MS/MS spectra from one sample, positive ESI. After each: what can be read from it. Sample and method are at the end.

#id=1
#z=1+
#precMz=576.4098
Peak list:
(57.0701,60) C4H9+
(87.0439,13) C4H7O2+
(89.0596,100) C4H9O2+
(121.0647,26) C8H9O+
(133.0858,67) C6H13O3+
(147.0804,15) C10H11O+
(165.0908,23) C10H13O2+
(177.1123,19) C8H17O4+
(209.1168,8) C12H17O3+
(233.1896,27) C16H25O+
(277.2158,35) C18H29O2+
(447.2582,12) C22H39O9+ (C8H19N lost)
(559.3834,18) C30H55O9+ (NH3 lost)
(576.4183,7)
ID: [M+NH4]+ of C30H54O9; best candidate, uncertain: Anapoe-X-114, CC(C)(C)CC(C)(C)c1ccc(OCCOCCOCCOCCOCCOCCOCCOCCO)cc1. (p = 0.53). Retention time: 400 s.
Possible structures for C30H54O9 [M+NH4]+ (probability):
  Anapoe-X-114, CC(C)(C)CC(C)(C)c1ccc(OCCOCCOCCOCCOCCOCCOCCOCCO)cc1 53%
  CCCCCCCCc1ccc(OCCOCCOCCOCCOCCOCCOCCOCCO)cc1 11%
  other 36%

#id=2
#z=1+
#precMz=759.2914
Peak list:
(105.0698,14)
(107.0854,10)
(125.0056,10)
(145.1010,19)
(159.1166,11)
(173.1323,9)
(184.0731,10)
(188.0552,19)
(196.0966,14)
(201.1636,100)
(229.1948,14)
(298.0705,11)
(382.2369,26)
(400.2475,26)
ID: Ranked ion formulas (unconfirmed): C32H47N4O17+ (score 0.20, explains 96%). Fragments with one fitting formula: 173.1323 C13H17+, 159.1166 C12H15+, 145.1010 C11H13+, 107.0854 C8H11+, 105.0698 C8H9+. Retention time: 401 s.

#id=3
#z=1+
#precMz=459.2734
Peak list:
(135.0802,29) C9H11O+
(173.0959,15) C12H13O+
(191.1064,100) C12H15O2+ (piece *C(C)(C)c1ccc(OCC2CO2)cc1)
(192.1098,8)
(235.1324,5) C14H19O3+
(309.2056,4) C18H29O4+ (piece *C(C)(C)c1ccc(OCC(O)COCCOCCCC)cc1)
(323.1636,4)
ID: Likely CCCCOCCOCC(O)COc1ccc(C(C)(C)c2ccc(OCC3CO3)cc2)cc1 (C27H38O6, [M+H]+). Class: Benzene and substituted derivatives. (p = 0.71). Retention time: 402 s.
Possible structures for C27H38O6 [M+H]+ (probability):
  CCCCOCCOCC(O)COc1ccc(C(C)(C)c2ccc(OCC3CO3)cc2)cc1 71%
  other 29%

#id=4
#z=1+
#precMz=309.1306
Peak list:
(55.0545,4) C4H7+
(57.0701,5) C4H9+
(69.0699,4) C5H9+
(81.0699,5) C6H9+
(83.0854,5) C6H11+
(95.0854,5) C7H11+
(101.0596,6) C5H9O2+
(101.0960,3) C6H13O+
(107.0490,4) C7H7O+
(109.1010,4) C8H13+
(119.0701,3) C5H11O3+ (C9H11NaO3 lost)
(135.0803,57) C9H11O+ (C5H11NaO5 lost)
(173.0959,10) C12H13O+ (C2H9NaO5 lost)
(309.1303,100) precursor
ID: Tentative composition C14H22NaO6+. A better scan would help confirm this. (p = 0.67). Retention time: 402 s.

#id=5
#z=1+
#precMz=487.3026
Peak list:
(89.0596,10)
(201.1635,15) C15H21+
(203.1428,12) C14H19O+
(219.1740,31) C15H23O+
(295.2052,11) C21H27O+ (C8H16O5 lost)
(313.2157,92) C21H29O2+ (C8H14O4 lost)
(314.2190,12)
(341.2105,39) C22H29O3+ (C7H14O3 lost)
(391.2623,26) C27H35O2+ (C2H8O4 lost)
(409.2728,100) C27H37O3+ (C2H6O3 lost)
(410.2764,16)
(427.2824,18) C27H39O4+ (C2H4O2 lost)
(469.2936,22) C29H41O5+ (H2O lost)
(487.3028,64) precursor
ID: C29H43O6+; most likely C29H42O6 as [M+H]+. No structure assigned. (p = 0.81). Retention time: 402 s.

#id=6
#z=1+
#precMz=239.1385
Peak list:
(125.0231,4)
(125.0595,3)
(137.0596,3)
(139.0388,4)
(142.0497,4) C6H8NO3+ (C6H11N lost)
(153.0907,10) C9H13O2+ (C3H6N2O lost)
(180.1016,3)
(181.0856,7) C10H13O3+ (C2H6N2 lost)
(197.0807,10)
(198.1122,100) C10H16NO3+ (C2H3N lost)
(199.1154,6)
ID: Tentative composition C12H19N2O3+. (p = 0.87). Retention time: 402 s.

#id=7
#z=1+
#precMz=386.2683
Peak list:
(81.0698,16) C6H9+
(95.0855,20) C7H11+
(107.0855,17) C8H11+
(109.1012,12) C8H13+
(119.0853,12) C9H11+
(121.1011,12) C9H13+
(170.1174,53) C9H16NO2+
(173.1323,31) C13H17+
(191.1790,19) C14H23+ (C10H13NO3 lost)
(196.1332,26) C11H18NO2+ (C13H18O lost)
(214.1071,100)
(368.2206,27)
(368.2596,54)
(386.2701,90) precursor
ID: C24H36NO3+; most likely C24H35NO3 as [M+H]+. No structure assigned. (p = 0.88). Retention time: 402 s.

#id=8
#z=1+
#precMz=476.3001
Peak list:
(135.0802,22) C9H11O+
(173.0958,11) C12H13O+
(191.1064,100) C12H15O2+ (piece *C(C)(C)c1ccc(OCC2CO2)cc1)
(192.1097,8)
(309.2054,7) C18H29O4+ (piece *C(C)(C)c1ccc(OCC(O)COCCOCCCC)cc1)
(323.1635,5)
ID: Likely CCCCOCCOCC(O)COc1ccc(C(C)(C)c2ccc(OCC3CO3)cc2)cc1 (C27H38O6, [M+NH4]+). Class: Benzene and substituted derivatives. (p = 0.78). Retention time: 403 s.
Possible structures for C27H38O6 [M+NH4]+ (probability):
  CCCCOCCOCC(O)COc1ccc(C(C)(C)c2ccc(OCC3CO3)cc2)cc1 78%
  other 22%

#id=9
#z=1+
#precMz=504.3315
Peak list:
(81.0699,15) C6H9+
(86.0599,11) C4H8NO+
(95.0855,11) C7H11+
(109.1013,14) C8H13+
(135.0807,19) C9H11O+
(173.0963,13) C12H13O+
(177.0885,16)
(191.1064,81) C12H15O2+
(207.0988,14)
(254.1179,16) C16H16NO2+
(308.2948,12) C20H38NO+ (C9H8O5 lost)
(444.1067,18)
(486.1152,100)
(487.1194,26)
ID: Tentative composition C29H46NO6+. A better scan would help confirm this. (p = 0.81). Retention time: 403 s.

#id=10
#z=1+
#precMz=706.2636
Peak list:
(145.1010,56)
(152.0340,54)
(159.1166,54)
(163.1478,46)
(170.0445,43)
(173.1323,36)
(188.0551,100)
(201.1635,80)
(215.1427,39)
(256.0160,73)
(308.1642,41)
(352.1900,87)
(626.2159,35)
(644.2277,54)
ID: Ranked ion formulas (unconfirmed): C41H40NO10+ (score 0.57, explains 100%). The first would be C41H39NO10 as [M+H]+. If C41H40NO10+: fragments: 644.2277 C39H34NO8+, 626.2159 C39H32NO7+, 352.1900 C22H26NO3+, 308.1642 C20H22NO2+, 215.1427 C15H19O+, 201.1635 C15H21+, 188.0551 C7H10NO5+, 173.1323 C13H17+, 170.0445 C7H8NO4+, 163.1478 C12H19+, 159.1166 C12H15+, 152.0340 C7H6NO3+, 145.1010 C11H13+. Retention time: 404 s.

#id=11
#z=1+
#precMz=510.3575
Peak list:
(69.0699,11) C5H9+
(83.0854,3)
(149.1322,4)
(157.1009,23) C12H13+
(159.1165,23) C12H15+
(171.1165,7) C13H15+
(184.0730,4)
(253.1948,4)
(377.3193,100) C28H41+ (C4H7NO4 lost)
(378.3227,16)
ID: Tentative composition C32H48NO4+. (p = 0.88). Retention time: 406 s.

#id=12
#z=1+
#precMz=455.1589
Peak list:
(69.0335,2) C4H5O+
(69.0699,2) C5H9+
(81.0697,2) C6H9+
(95.0853,2) C7H11+
(107.0858,2) C8H11+
(119.0854,5) C9H11+
(135.0803,3) C9H11O+
(179.0676,2) C8H12NaO3+
(198.1275,14)
(243.0181,2) C12H9ClNaO2+
(263.1273,5) C15H19O4+ (C9H10ClNaO lost)
(415.1772,2)
(437.3020,3)
(455.1589,100) precursor
ID: C24H29ClNaO5+; most likely C24H29ClO5 as [M+Na]+. No structure assigned. (p = 0.77). Retention time: 407 s.

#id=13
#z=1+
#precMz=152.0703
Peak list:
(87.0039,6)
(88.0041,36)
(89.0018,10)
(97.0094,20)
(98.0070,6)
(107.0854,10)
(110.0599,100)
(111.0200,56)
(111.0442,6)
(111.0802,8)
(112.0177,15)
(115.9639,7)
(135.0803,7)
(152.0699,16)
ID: C8H10NO2+; most likely C8H9NO2 as [M+H]+. No structure assigned. Retention time: 407 s.

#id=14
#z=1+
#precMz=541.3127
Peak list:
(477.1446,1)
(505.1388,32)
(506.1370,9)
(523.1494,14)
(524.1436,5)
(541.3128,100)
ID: The ion is C30H46NaO7+. A better scan would help confirm this. Retention time: 409 s.

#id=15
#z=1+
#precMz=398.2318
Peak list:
(81.0698,16) C6H9+
(84.0443,27) C4H6NO+
(102.0549,35) C4H8NO2+
(119.0854,22) C9H11+
(152.0340,45) C7H6NO3+
(159.1166,21) C12H15+
(170.0445,41) C7H8NO4+
(173.1322,36) C13H17+
(188.0551,100)
(200.0915,21) C9H14NO4+ (C15H18 lost)
(201.1634,17) C15H21+ (C9H11NO4 lost)
(229.1947,56) C17H25+ (C7H7NO4 lost)
(253.1950,17) C19H25+ (C5H7NO4 lost)
(398.2316,30) precursor
ID: C24H32NO4+; most likely C24H31NO4 as [M+H]+. No structure assigned. Class: Pyrrolines. (p = 0.92). Retention time: 409 s.
Possible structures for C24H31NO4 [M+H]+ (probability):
  Altercrasin E, CC=CC1C=C2C=CC3CC(C)CCC3C2(C)C(=O)C12C(=O)NC(C(C)O)C2=O 15%
  CC=CC=CC1C=CC2CC(C)C=CC2C1(C)C(O)=C1C(=O)NC(C(C)O)C1=O (in silico) 10%
  other 75%

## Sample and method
Sample origin: Alternaria
Mass spectrometer: Q Exactive
Sample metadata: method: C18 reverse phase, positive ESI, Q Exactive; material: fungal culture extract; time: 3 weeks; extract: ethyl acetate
Title: Chemical and Genetic Fungal Diversity
Keywords: LCMS, ALTERNARIA
